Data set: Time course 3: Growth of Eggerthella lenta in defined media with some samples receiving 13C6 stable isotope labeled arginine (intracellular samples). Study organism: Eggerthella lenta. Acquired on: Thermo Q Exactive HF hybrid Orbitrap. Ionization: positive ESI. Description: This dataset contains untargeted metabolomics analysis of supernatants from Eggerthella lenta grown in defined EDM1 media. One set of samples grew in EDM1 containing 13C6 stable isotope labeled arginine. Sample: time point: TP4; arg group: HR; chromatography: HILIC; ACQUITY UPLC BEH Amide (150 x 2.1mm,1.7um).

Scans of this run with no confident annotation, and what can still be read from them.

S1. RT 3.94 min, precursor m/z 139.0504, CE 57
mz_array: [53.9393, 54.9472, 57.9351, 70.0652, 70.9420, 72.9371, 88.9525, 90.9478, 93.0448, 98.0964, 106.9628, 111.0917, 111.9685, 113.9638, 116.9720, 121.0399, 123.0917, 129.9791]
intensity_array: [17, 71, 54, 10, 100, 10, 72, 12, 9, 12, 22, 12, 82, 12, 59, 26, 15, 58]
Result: Ion C6H7N2O2+, likely [M+H]+ of C6H6N2O2; structure open. Much of the strong signal is not assigned to this ion. The spectrum may be mixed.

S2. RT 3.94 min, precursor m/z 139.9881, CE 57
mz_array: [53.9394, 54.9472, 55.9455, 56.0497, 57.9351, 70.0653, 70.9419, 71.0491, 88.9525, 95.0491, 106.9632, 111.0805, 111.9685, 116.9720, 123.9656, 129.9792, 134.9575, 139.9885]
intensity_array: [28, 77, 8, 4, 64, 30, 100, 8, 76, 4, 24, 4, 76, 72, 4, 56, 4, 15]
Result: Reads as inorganic or metal-containing ion. Confidence 0.80. The spectrum may be mixed.

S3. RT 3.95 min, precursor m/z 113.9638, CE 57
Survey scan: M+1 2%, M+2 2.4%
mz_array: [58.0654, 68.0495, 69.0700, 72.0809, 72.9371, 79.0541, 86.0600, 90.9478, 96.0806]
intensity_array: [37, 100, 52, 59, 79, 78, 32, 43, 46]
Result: Likely iron adduct ion: FeC2H4NO+. Confidence 0.97.

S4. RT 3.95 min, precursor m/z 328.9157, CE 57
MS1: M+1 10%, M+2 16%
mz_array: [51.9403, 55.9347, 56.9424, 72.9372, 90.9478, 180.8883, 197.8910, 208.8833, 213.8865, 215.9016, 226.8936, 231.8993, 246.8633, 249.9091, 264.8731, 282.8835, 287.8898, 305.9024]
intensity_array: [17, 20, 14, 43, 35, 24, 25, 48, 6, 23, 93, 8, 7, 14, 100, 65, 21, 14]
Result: Reads as inorganic or metal-containing ion. Confidence 0.80.

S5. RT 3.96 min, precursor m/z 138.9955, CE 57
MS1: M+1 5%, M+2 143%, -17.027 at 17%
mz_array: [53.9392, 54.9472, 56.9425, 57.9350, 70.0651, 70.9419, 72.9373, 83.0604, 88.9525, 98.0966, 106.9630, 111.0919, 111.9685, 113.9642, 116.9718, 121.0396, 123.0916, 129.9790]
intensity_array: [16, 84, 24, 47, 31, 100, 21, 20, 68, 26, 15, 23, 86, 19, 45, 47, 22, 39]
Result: Reads as inorganic or metal-containing ion. Confidence 0.80.

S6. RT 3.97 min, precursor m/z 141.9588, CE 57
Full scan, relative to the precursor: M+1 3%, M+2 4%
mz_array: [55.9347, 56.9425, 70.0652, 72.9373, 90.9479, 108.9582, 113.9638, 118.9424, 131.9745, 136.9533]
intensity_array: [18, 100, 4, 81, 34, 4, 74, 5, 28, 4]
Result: Reads as inorganic or metal-containing ion. Confidence 0.80.

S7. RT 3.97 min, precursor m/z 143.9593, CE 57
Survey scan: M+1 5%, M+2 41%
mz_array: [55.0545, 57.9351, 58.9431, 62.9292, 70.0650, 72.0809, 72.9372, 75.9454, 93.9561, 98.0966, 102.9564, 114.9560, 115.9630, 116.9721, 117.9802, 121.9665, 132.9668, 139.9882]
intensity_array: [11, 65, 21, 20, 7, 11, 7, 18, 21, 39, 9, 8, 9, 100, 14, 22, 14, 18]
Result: Reads as inorganic or metal-containing ion. Confidence 0.80.

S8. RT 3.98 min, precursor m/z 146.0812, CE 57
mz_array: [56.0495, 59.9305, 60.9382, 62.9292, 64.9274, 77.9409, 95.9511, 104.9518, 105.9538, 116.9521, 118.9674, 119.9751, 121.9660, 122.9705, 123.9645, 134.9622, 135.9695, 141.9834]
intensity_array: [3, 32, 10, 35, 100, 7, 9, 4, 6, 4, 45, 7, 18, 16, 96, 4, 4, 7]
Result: Reads as inorganic or metal-containing ion. Confidence 0.80. The spectrum may be mixed.

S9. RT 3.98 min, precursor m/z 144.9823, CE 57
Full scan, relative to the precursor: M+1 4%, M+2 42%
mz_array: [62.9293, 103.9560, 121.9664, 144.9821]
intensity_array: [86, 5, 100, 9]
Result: Reads as inorganic or metal-containing ion. Confidence 0.80.

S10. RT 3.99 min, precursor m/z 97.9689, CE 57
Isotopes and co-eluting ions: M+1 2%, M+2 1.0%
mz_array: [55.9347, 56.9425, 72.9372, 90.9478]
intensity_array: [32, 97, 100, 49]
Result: Reads as inorganic or metal-containing ion. Confidence 0.80.

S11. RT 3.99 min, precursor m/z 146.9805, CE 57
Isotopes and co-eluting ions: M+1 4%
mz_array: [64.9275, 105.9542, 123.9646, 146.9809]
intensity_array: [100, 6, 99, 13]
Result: Reads as inorganic or metal-containing ion. Confidence 0.80.

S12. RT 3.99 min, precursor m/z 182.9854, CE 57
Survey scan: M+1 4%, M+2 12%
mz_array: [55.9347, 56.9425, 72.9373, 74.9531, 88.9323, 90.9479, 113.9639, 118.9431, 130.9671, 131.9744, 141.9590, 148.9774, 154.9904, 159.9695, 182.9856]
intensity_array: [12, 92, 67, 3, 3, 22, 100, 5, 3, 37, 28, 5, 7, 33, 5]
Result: Reads as inorganic or metal-containing ion. Confidence 0.80.

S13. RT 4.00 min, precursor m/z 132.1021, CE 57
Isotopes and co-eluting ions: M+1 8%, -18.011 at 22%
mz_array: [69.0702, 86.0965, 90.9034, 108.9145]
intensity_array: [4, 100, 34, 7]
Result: Tentatively Leucine, CC(C)CC(N)C(=O)O or a related isomer (C6H13NO2, [M+H]+). Confidence 0.55.
Candidates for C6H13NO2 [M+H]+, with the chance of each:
Leucine, CC(C)CC(N)C(=O)O, p=55%
Isoleucine, CCC(C)C(N)C(=O)O, p=10%
other, p=35%
Peak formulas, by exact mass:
86.0965 C5H12N+

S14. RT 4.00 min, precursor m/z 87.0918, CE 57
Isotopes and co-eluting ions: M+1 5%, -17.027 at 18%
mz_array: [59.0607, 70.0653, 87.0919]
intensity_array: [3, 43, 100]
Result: Ion C4H11N2+, likely [M+H]+ of C4H10N2; structure open. Confidence 0.84.
Peak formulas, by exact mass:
87.0919 C4H11N2+ (precursor)
70.0653 C4H8N+
59.0607 C2H7N2+

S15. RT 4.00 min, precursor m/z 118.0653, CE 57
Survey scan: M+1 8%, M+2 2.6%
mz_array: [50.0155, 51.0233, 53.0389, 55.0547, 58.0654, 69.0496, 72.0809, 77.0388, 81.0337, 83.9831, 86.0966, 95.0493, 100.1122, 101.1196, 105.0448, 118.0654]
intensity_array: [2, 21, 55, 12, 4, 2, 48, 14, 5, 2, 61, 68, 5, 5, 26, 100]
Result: Ion formula C8H8N+; adduct and structure open.

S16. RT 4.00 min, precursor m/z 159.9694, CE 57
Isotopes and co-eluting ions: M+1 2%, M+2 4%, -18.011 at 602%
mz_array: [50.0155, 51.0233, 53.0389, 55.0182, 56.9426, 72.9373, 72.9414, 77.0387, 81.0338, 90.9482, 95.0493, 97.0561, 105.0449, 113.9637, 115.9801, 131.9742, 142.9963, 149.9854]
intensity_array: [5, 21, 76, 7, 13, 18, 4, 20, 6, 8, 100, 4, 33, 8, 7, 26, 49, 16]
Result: Mass differences fit CO to 131.9742. No formula scored well. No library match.

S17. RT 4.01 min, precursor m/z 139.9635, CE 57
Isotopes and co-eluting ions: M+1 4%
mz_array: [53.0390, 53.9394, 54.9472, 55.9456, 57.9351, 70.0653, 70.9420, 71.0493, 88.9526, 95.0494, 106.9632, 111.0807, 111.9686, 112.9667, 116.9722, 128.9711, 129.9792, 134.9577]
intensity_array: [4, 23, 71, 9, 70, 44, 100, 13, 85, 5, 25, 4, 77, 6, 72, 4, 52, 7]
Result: Reads as inorganic or metal-containing ion. Confidence 0.80.

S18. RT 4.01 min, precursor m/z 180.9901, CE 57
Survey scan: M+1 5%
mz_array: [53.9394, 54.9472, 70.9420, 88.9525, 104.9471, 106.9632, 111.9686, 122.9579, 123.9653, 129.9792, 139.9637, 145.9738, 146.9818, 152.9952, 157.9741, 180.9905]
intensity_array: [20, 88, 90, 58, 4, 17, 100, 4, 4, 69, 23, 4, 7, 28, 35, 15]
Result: Reads as inorganic or metal-containing ion. Confidence 0.80.

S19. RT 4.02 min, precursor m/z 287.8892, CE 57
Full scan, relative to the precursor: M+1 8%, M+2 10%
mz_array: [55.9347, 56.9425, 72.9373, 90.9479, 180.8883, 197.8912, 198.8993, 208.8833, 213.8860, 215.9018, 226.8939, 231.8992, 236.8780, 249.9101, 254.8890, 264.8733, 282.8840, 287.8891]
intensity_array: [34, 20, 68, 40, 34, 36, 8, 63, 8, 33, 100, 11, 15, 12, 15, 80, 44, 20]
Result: Reads as inorganic or metal-containing ion. Confidence 0.80.

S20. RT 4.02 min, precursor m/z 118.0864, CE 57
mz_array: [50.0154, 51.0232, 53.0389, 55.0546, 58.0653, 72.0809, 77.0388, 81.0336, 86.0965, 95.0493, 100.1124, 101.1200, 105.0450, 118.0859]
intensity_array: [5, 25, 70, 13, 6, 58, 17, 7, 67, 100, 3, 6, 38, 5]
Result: Ion formula C5H12NO2+; adduct and structure open. The spectrum may be mixed.

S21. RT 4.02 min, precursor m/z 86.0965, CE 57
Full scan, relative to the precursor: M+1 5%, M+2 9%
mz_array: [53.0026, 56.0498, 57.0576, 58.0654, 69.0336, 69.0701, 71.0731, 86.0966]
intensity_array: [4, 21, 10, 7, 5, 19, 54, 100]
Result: Ion formula C5H12N+; adduct and structure open. This scan alone may not settle the call. Confidence 0.98.
Peak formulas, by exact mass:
86.0966 C5H12N+ (precursor)
69.0701 C5H9+
58.0654 C3H8N+
56.0498 C3H6N+

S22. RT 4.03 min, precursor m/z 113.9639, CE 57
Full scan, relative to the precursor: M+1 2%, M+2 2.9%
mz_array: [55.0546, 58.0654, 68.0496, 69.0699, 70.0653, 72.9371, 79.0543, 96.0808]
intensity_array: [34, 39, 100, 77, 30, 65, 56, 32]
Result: Likely iron adduct ion: FeC2H4NO+. This scan alone may not settle the call. Confidence 0.95.

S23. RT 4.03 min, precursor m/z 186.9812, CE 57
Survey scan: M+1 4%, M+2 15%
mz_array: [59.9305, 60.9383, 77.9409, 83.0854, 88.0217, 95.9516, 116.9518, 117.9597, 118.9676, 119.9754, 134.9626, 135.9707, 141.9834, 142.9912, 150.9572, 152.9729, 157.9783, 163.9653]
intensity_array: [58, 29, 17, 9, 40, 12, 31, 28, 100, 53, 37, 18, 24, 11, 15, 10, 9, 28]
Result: Reads as inorganic or metal-containing ion. Confidence 0.80.

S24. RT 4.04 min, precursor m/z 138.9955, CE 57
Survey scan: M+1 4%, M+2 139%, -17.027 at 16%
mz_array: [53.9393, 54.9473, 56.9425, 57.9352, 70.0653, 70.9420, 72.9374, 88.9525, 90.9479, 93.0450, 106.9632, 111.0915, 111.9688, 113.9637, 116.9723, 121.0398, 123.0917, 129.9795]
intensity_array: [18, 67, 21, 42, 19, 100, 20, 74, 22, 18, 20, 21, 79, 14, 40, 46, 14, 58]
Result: Reads as inorganic or metal-containing ion. Confidence 0.80.

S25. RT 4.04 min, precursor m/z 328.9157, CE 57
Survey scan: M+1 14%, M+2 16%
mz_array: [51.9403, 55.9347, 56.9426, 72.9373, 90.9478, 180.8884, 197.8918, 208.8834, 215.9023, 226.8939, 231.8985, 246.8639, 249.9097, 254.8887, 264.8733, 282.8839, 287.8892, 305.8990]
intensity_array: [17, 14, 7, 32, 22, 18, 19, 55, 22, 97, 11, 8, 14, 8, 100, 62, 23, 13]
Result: Reads as inorganic or metal-containing ion. Confidence 0.80.
